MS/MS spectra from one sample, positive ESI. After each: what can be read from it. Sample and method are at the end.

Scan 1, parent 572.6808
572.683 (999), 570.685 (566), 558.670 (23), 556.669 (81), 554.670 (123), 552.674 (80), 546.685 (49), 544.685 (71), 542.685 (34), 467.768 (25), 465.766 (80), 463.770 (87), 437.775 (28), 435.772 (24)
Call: Reads as inorganic or metal-containing ion. Confidence 0.80. It comes off at 193 s.

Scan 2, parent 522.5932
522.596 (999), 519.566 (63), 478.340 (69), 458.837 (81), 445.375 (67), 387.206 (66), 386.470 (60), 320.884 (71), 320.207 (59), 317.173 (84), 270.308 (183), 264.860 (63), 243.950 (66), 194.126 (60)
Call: Best ion formula, uncertain: C36H76N+. A better scan would help confirm this. It comes off at 500 s.

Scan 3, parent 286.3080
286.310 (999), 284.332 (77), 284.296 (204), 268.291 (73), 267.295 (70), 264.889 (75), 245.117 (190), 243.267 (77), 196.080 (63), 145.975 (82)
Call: Ion formula C18H40NO+; adduct and structure open. A better scan would help confirm this. It comes off at 548 s.

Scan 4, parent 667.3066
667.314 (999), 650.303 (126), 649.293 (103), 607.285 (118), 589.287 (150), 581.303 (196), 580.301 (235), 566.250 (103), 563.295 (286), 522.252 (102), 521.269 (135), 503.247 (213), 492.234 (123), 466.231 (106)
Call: Best ion formula, uncertain: C38H43N4O7+. A better scan would help confirm this. Confidence 0.64. It comes off at 595 s.
Ranked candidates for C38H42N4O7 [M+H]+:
  C=Cc1c(C)c2cc3nc(c4c5nc(cc6[nH]c(cc1[nH]2)c(C)c6CC)C(C)=C5C(=O)OC4(O)C(=O)OCC)C(CCC(=O)OCC)C3C 0.24
  COC(=O)CCC1=C(C)C2=NC1=CC1=NC(=Cc3[nH]c(c(=C(C)O)c3C)=CC3=NC(=C2)C(CCC(=O)OC)=C3C)C(C)=C1CCC(=O)OC 0.03
  something else 0.73
Annotated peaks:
  667.314 C38H43N4O7+ (precursor)
  466.231 C26H32N3O5+

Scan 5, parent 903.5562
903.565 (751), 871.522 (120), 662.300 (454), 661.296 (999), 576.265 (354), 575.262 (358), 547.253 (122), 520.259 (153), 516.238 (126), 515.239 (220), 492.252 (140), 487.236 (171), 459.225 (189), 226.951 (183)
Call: Likely formula C55H74N4O7 ([M+H]+, ion C55H75N4O7+). Likely class: Tetrapyrroles and derivatives. A better scan would help confirm this. Confidence 0.75. It comes off at 596 s.
Ranked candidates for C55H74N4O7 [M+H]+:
  C=Cc1c(C)c2cc3nc(c4c5nc(cc6[nH]c(cc1[nH]2)c(C)c6CC)C(C)=C5C(=O)OC4(O)C(=O)OC)C(CCC(=O)OCC=C(C)CCCC(C)CCCC(C)CCCC(C)C)C3C 0.09
  CCC1=C(C)C2=NC1=CC1=C(C)C3=C(O)C(O)(C(=O)OC)C(=C4NC(=CC5=NC(=C2)C(C(C)=O)=C5C)C(C)C4CCC(=O)OCC=C(C)CCCC(C)CCCC(C)CCCC(C)C)C3=N1 0.03
  something else 0.88
Annotated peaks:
  903.565 C55H75N4O7+ (precursor)
  576.265 C32H38N3O7+
  575.262 C35H35N4O4+
  520.259 C33H34N3O3+
  516.238 C31H34NO6+

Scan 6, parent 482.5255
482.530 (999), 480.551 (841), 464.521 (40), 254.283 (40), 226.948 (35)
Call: Reads as inorganic or metal-containing ion. Confidence 0.80. It comes off at 623 s.

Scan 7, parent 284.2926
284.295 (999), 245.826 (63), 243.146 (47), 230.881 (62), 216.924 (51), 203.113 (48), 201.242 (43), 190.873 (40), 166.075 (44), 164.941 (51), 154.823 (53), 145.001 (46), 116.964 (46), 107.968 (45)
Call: Best ion formula, uncertain: C18H38NO+. A better scan would help confirm this. It comes off at 627 s.

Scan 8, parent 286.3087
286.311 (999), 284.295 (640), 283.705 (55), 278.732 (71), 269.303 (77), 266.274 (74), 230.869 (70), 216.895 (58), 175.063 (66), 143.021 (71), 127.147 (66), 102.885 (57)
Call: Ion formula C18H40NO+; adduct and structure open. A better scan would help confirm this. It comes off at 636 s.

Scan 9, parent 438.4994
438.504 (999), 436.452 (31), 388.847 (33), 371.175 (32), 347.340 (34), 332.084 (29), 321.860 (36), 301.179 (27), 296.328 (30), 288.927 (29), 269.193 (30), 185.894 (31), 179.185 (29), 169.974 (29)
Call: Best ion formula, uncertain: C30H64N+. A better scan would help confirm this. It comes off at 639 s.

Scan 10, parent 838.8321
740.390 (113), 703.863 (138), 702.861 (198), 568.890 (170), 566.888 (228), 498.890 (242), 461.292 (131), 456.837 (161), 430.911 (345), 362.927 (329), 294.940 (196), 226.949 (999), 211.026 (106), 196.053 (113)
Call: Probably not a sample metabolite as such: salt cluster ion, C12H8O20F6Na11+. A better scan would help confirm this. Confidence 0.88. It comes off at 646 s.

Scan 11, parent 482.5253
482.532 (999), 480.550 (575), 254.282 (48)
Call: Reads as inorganic or metal-containing ion. Confidence 0.80. It comes off at 655 s.

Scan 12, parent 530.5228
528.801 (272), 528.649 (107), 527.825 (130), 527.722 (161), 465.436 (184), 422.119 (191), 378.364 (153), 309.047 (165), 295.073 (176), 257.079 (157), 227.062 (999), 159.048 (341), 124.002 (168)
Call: Best ion formula, uncertain: C34H69NNaO+. Another ion of the same compound would help confirm this. It comes off at 690 s.

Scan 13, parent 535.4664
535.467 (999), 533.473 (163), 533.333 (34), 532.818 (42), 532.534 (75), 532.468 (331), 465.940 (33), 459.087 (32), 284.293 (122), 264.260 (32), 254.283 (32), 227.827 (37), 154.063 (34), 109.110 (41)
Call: Best ion formula, uncertain: C32H64NaO4+. Another ion of the same compound would help confirm this. It comes off at 713 s.

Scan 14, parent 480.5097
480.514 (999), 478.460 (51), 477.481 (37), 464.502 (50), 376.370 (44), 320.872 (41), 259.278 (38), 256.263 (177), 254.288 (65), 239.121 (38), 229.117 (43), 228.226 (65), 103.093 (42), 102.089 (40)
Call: Best ion formula, uncertain: C32H66NO+. A better scan would help confirm this. It comes off at 715 s.

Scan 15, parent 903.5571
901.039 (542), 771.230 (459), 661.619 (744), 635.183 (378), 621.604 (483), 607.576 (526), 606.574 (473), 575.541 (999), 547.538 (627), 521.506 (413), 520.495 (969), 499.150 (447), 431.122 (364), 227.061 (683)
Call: Best ion formula, uncertain: C55H75N4O7+. A better scan would help confirm this. It comes off at 725 s.

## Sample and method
Source: Cyanobacteria
Acquired on: maXis
Preparation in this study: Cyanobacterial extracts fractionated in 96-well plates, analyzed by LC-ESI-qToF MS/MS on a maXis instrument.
Sample metadata: method: LC-ESI-qToF MS/MS, maXis
Project: Cyanobacteria
MassIVE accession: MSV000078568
